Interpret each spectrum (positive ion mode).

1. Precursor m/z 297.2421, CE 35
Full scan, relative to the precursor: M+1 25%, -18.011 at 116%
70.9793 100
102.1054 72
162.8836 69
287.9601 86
Composition C18H33O3+; not identified further. A better scan would help confirm this. Some main peaks are unassigned, so the spectrum may be mixed. Elutes at 69 s.

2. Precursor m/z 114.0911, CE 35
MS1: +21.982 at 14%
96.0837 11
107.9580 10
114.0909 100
Composition C6H12NO+; not identified further. A better scan would help confirm this. Elutes at 69 s.

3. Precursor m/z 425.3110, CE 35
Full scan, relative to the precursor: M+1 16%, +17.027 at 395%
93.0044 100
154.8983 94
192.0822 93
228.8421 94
Tentative composition C21H45O8+. A better scan would help confirm this. Some main peaks are unassigned, so the spectrum may be mixed. Elutes at 68 s.

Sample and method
Source: Homo sapiens
Instrument: Obitrap ID-X Tribrid
Method: HILIC, positive ESI, metabolomics
Decomposition stage: Skeletonised
Clinical group: deceased body donor
Time: 790 days post-mortem
Material: tibial bone
Title: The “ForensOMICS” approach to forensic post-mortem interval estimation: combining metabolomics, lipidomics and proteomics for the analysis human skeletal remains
